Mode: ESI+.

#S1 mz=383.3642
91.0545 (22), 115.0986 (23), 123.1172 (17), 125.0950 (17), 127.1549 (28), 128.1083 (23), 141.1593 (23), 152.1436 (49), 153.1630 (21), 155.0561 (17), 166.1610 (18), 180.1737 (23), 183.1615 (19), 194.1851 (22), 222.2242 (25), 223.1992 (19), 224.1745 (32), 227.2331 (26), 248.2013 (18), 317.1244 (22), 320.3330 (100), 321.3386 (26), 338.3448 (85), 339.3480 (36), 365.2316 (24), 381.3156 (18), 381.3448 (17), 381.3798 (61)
Precursor loses CH3NO to 338.3448. Fragments with one fitting formula: 153.1630 C11H21+, 152.1436 C10H18N+, 128.1083 C7H14NO+, 123.1172 C9H15+, 91.0545 C7H7+. Formula: undetermined. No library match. RT 521 s.

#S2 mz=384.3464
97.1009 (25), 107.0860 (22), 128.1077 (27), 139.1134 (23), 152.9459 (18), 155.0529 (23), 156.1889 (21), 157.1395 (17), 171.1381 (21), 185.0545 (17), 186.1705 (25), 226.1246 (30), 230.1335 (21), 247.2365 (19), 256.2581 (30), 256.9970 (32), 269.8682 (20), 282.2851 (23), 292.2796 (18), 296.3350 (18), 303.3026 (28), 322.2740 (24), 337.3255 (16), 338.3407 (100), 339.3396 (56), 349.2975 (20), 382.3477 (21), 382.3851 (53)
Ion formula probably C23H46NO3+. This scan alone may not settle the call. Much of the strong signal is not assigned to this ion. RT 513 s.

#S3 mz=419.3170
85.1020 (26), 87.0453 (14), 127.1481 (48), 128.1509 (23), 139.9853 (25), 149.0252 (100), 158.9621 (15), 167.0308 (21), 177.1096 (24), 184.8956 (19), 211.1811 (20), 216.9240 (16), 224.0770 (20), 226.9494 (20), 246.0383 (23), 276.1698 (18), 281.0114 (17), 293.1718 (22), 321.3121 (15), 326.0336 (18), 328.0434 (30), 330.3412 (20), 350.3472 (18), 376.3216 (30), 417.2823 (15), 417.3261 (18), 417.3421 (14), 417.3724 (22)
Ion formula probably C26H43O4+. Much of the strong signal is not assigned to this ion. RT 535 s.

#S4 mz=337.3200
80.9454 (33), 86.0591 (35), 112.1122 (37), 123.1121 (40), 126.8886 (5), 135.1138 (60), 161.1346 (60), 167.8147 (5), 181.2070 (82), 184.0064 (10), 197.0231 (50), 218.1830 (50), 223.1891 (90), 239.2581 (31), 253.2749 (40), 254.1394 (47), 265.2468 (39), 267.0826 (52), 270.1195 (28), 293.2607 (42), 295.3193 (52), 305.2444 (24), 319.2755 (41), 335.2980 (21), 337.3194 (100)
Ion formula probably C21H41N2O+. This scan alone may not settle the call. Much of the strong signal is not assigned to this ion. RT 464 s.

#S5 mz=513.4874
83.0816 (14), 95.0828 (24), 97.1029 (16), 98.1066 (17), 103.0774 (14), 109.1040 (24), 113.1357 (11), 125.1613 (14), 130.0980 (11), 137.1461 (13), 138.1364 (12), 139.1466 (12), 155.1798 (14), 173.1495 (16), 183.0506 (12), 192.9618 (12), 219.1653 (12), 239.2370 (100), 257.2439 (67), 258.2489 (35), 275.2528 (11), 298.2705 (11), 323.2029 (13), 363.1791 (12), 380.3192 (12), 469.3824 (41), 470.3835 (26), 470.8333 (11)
Ion formula probably C32H65O4+. This scan alone may not settle the call. Much of the strong signal is not assigned to this ion. RT 471 s.

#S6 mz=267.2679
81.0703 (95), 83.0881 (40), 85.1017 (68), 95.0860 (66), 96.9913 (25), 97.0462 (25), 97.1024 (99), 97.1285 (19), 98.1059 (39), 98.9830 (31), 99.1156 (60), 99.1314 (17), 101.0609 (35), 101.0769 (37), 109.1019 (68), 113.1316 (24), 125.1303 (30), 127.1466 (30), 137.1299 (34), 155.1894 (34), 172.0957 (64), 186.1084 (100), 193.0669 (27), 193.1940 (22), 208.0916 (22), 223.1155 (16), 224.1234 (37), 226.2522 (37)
Ion formula probably C18H35O+. Much of the strong signal is not assigned to this ion. RT 504 s.

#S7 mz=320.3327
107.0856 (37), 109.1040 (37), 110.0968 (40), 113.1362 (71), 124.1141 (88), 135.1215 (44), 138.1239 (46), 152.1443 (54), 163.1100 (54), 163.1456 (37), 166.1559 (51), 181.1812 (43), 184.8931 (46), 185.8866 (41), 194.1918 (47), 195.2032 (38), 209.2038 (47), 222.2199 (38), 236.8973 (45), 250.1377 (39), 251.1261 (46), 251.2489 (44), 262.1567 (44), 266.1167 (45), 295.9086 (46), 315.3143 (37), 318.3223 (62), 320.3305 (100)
Ion formula probably C22H42N+. Much of the strong signal is not assigned to this ion. RT 520 s.

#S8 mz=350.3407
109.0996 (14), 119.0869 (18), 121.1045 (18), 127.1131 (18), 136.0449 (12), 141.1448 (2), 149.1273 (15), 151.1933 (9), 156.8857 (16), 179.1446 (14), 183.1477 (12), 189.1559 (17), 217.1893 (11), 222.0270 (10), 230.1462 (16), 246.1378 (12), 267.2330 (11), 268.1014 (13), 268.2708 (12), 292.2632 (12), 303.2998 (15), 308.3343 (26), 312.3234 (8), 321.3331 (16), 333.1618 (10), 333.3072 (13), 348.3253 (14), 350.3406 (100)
Fragments with one fitting formula: 127.1131 C8H15O+, 119.0869 C9H11+. Ranked ion formulas (unconfirmed): C23H44NO+, score 0.14. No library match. RT 485 s.

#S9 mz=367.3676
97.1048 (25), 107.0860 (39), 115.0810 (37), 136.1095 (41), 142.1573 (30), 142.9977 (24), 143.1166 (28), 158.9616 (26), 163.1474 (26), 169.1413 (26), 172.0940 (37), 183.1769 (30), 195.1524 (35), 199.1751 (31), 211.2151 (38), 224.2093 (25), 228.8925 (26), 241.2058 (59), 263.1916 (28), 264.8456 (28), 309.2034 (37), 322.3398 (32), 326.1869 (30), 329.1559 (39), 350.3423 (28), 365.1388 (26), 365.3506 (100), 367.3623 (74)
Precursor loses NH3 to 350.3423. Fragments with one fitting formula: 142.9977 C5H3O5+, 107.0860 C8H11+. Formula: undetermined. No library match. RT 479 s.

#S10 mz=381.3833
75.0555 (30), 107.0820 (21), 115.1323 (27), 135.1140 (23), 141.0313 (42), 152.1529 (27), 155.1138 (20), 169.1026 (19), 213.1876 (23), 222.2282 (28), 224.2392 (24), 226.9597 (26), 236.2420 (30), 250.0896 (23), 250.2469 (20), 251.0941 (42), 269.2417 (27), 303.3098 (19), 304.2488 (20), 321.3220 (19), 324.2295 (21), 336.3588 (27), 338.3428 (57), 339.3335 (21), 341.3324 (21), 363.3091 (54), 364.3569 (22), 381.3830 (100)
Precursor loses NH3 to 364.3569. Fragments with one fitting formula: 169.1026 C13H13+, 75.0555 C2H7N2O+. Formula: undetermined. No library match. RT 499 s.

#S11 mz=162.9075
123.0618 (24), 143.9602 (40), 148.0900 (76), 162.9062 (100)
Reads as inorganic or metal-containing ion. This scan alone may not settle the call. RT 516 s.

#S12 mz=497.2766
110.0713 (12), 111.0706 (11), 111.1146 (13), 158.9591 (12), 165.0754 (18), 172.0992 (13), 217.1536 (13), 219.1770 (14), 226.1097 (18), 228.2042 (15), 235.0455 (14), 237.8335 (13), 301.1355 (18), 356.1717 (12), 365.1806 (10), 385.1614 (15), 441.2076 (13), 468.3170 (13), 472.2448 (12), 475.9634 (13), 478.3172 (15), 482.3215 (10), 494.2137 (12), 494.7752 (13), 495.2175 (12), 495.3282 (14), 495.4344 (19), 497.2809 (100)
Ion formula probably C28H43NaO4P+. This ion alone may not settle the call. Much of the strong signal is not assigned to this ion. RT 466 s.

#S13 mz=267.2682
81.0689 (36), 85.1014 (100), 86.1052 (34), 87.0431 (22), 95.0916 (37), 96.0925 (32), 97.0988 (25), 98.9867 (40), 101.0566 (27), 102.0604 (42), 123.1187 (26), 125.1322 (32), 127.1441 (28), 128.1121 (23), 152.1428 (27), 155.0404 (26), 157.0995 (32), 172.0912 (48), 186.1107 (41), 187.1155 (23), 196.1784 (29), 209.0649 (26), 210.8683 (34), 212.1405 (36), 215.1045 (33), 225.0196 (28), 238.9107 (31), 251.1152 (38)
Ion formula probably C18H35O+. Much of the strong signal is not assigned to this ion. RT 464 s.

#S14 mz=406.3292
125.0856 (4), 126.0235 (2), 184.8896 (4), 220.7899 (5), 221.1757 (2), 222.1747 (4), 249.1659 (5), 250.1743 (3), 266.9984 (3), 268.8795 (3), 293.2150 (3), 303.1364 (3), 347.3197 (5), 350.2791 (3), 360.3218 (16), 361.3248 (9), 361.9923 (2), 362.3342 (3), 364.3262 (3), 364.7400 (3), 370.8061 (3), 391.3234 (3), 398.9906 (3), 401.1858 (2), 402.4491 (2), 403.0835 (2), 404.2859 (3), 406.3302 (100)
The ion is C23H45NNaO3+. This ion alone may not settle the call. RT 479 s.

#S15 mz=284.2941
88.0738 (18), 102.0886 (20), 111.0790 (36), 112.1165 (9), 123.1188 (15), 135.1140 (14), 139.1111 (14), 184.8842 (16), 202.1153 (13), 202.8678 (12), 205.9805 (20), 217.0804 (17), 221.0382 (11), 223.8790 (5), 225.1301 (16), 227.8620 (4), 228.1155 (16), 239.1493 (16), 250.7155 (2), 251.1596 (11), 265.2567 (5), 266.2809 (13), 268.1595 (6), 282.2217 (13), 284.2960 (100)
Ion formula probably C18H38NO+. This scan alone may not settle the call. RT 478 s.

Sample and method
Species: Pan troglodytes
Instrument: maXis
Preparation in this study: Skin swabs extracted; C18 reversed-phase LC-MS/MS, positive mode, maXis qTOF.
Material: skin swab
Method: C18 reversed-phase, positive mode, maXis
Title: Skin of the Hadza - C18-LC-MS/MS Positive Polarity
